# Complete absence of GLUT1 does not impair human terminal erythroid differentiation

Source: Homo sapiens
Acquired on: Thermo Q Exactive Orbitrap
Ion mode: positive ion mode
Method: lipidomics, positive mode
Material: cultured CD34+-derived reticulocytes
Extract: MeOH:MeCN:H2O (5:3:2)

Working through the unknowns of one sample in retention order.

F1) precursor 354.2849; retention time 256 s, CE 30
• ion at 103.076, 100 C5H11O2+
• ion at 92.102, 58
• ion at 263.778, 20
• ion at 59.050, 19 C3H7O+
• ion at 85.868, 17
Assignment: Tentative composition C17H40NO6+. A better scan would help confirm this. Estimated probability 0.69.
Candidates for C17H36O6 [M+NH4]+, with the chance of each: 14% CCCCCCOCCOCCOCCOCCOCCOC; 86% none of these

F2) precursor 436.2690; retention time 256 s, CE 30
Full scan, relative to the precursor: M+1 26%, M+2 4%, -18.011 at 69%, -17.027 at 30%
• ion at 209.117, 100 C12H17O3+
• ion at 135.080, 35 C9H11O+
• ion at 117.055, 7 C5H9O3+
• ion at 251.164, 3
• ion at 173.096, 1
• ion at 92.102, 1
• ion at 107.049, 1
• ion at 191.107, 1
Assignment: Likely CC(C)OCC(O)COc1ccc(C(C)(C)c2ccc(OCC(O)CO)cc2)cc1 (C24H34O6, [M+NH4]+). Estimated probability 0.78.
Candidates for C24H34O6 [M+NH4]+, with the chance of each: 78% CC(C)OCC(O)COc1ccc(C(C)(C)c2ccc(OCC(O)CO)cc2)cc1; 22% none of these

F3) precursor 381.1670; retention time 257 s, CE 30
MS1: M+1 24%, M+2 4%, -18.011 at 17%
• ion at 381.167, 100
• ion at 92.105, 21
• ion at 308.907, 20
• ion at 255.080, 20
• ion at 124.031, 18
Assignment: Tentative composition C21H26NaO5+.

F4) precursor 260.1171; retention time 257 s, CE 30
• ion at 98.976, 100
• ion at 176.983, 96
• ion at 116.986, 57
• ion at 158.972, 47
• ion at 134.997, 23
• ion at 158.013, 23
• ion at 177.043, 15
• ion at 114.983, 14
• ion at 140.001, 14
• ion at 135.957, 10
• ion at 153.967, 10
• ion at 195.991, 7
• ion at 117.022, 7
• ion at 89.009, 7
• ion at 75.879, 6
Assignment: Probably not a sample metabolite as such: calcium adduct ion, CaC10H22NO4+. Estimated probability 0.93. The spectrum may be mixed.

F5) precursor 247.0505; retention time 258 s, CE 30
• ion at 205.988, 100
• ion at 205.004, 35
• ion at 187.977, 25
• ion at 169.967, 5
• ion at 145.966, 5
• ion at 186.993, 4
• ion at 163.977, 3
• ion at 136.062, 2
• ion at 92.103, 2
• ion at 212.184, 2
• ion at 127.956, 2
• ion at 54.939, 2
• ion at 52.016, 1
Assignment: Likely inorganic or metal-containing ion. Estimated probability 0.80.

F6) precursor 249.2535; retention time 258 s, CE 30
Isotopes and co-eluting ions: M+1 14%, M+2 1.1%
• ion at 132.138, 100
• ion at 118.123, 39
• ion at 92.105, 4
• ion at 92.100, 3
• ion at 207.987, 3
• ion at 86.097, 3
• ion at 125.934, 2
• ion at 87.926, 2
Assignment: Unknown.

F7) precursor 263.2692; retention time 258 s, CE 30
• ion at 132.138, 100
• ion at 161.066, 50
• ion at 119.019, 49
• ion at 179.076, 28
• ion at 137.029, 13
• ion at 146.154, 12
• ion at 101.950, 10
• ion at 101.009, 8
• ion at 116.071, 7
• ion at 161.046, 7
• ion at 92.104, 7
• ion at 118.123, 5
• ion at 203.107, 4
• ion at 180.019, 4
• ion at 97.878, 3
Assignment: Tentative composition C14H35N2O2+. Much of the strong signal is not assigned to this ion. The spectrum may be mixed.

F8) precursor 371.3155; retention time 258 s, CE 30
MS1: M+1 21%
• ion at 129.055, 100 C6H9O3+
• ion at 147.065, 40 C6H11O4+
• ion at 111.044, 35 C6H7O2+
• ion at 101.060, 33 C5H9O2+
• ion at 71.086, 24 C5H11+
• ion at 91.058, 19
• ion at 268.263, 18
• ion at 59.061, 18
• ion at 285.009, 16
• ion at 85.032, 13
• ion at 103.017, 13
• ion at 73.047, 12
• ion at 78.914, 12
Assignment: Likely Di(2-ethylhexyl) adipate, CCCCC(CC)COC(=O)CCCCC(=O)OCC(CC)CCCC (C22H42O4, [M+H]+). Estimated probability 0.85.
Candidates for C22H42O4 [M+H]+, with the chance of each: 85% Di(2-ethylhexyl) adipate, CCCCC(CC)COC(=O)CCCCC(=O)OCC(CC)CCCC; 15% none of these

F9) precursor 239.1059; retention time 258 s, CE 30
• ion at 239.106, 100 C8H19N2O4S+ (precursor)
• ion at 89.060, 42 C4H9O2+
• ion at 102.128, 31 C6H16N+
• ion at 131.118, 13 C6H15N2O+
• ion at 133.086, 13 C6H13O3+
• ion at 92.101, 10
• ion at 91.054, 8 C7H7+
• ion at 121.101, 7
• ion at 92.105, 7
• ion at 123.080, 6 C8H11O+
• ion at 149.909, 5
Assignment: Tentative composition C8H19N2O4S+. The call may need more than this one scan. Estimated probability 0.74. The spectrum may be mixed.
Candidates for C8H18N2O4S [M+H]+, with the chance of each: 35% 4-(2-Hydroxyethyl)-1-piperazineethanesulfonic acid, O=S(=O)(O)CCN1CCN(CCO)CC1; 65% none of these

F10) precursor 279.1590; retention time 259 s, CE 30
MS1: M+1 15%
• ion at 149.023, 100 C8H5O3+
• ion at 98.976, 17
• ion at 116.986, 9
• ion at 57.071, 9 C4H9+
• ion at 176.983, 8
• ion at 177.043, 7
• ion at 71.086, 5 C5H11+
• ion at 134.996, 4
• ion at 153.967, 4
• ion at 158.972, 4
• ion at 167.034, 3
• ion at 195.054, 2
• ion at 117.023, 2
• ion at 92.103, 2
• ion at 165.142, 2
• ion at 195.991, 2
• ion at 175.064, 2
• ion at 273.887, 1
Assignment: Tentatively MEHP, CCCCC(CC)COC(=O)c1ccccc1C(=O)O (C16H22O4, [M+H]+). Class: Benzene and substituted derivatives. Estimated probability 0.55.
Candidates for C16H22O4 [M+H]+, with the chance of each: 55% MEHP, CCCCC(CC)COC(=O)c1ccccc1C(=O)O; 8% Dibutyl phthalate, CCCCOC(=O)c1ccccc1C(=O)OCCCC; 6% Octyl hydrogen phthalate, CCCCCCCCOC(=O)c1ccccc1C(=O)O; 4% Diisobutyl phthalate, CC(C)COC(=O)c1ccccc1C(=O)OCC(C)C; 27% none of these

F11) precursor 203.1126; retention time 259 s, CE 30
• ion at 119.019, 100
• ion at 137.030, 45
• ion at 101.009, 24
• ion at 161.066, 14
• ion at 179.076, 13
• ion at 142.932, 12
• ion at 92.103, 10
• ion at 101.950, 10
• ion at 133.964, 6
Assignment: Probably not a sample metabolite as such: magnesium adduct ion, MgC8H19O4+. Estimated probability 0.80. The spectrum may be mixed.

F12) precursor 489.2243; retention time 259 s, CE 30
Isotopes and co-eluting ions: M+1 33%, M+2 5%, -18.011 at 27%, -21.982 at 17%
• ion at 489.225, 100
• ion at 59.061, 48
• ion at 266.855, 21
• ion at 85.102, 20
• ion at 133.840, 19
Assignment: Composition C28H34NaO6+; not identified further. This ion alone may not settle the call.

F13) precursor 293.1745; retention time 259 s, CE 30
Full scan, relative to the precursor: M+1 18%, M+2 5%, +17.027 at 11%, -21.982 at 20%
• ion at 293.174, 100 C17H25O4+ (precursor)
• ion at 101.060, 27 C5H9O2+
• ion at 92.101, 21
• ion at 53.039, 16 C4H5+
Assignment: Tentative composition C17H25O4+. Estimated probability 0.88.

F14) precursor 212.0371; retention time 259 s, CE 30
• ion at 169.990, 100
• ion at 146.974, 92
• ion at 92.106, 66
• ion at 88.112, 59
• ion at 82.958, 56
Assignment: Probably not a sample metabolite as such: iron adduct ion, FeC8H14NO2+. Estimated probability 0.62. The spectrum may be mixed.

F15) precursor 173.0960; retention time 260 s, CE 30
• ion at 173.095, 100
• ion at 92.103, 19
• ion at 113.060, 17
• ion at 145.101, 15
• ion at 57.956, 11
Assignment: Tentative composition C12H13O+. A better scan would help confirm this. The spectrum may be mixed.

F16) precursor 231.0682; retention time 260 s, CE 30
• ion at 129.055, 100 C6H9O3+
• ion at 111.044, 87 C6H7O2+
• ion at 171.066, 76 C8H11O4+ (loss of C2H4S)
• ion at 54.053, 54
Assignment: Tentative composition C10H15O4S+. Estimated probability 0.62. The spectrum may be mixed.
Candidates for C10H14O4S [M+H]+, with the chance of each: 14% C=C1OC(C)=C(COC(=O)SCCC)O1; 86% none of these

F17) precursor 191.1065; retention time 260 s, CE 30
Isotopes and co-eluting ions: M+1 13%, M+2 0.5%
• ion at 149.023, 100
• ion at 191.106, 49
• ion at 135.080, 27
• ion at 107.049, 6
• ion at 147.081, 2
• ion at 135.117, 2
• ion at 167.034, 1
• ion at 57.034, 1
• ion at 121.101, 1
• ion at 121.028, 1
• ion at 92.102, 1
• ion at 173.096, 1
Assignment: Composition C12H15O2+; not identified further. This ion alone may not settle the call. Much of the strong signal is not assigned to this ion.

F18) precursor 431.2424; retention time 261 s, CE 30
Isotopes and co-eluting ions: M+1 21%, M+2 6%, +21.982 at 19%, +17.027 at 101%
• ion at 135.080, 100 C9H11O+
• ion at 209.117, 58 C12H17O3+
• ion at 161.096, 26 C11H13O+
• ion at 191.107, 23 C12H15O2+
• ion at 92.105, 23
• ion at 78.877, 12
Assignment: Ion C25H35O6+, likely [M+H]+ of C25H34O6; structure open. Class: Benzene and substituted derivatives. Estimated probability 0.76.

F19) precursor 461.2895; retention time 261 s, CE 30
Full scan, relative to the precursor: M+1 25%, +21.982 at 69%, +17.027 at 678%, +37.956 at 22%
• ion at 209.117, 100 C12H17O3+
• ion at 135.080, 75 C9H11O+
• ion at 59.061, 26
• ion at 251.163, 23
• ion at 181.812, 12
• ion at 53.899, 10
Assignment: Tentatively CC(C)OCC(O)COc1ccc(C(C)(C)c2ccc(OCC(O)COC(C)C)cc2)cc1 (C27H40O6, [M+H]+). Estimated probability 0.59.
Candidates for C27H40O6 [M+H]+, with the chance of each: 59% CC(C)OCC(O)COc1ccc(C(C)(C)c2ccc(OCC(O)COC(C)C)cc2)cc1; 41% none of these
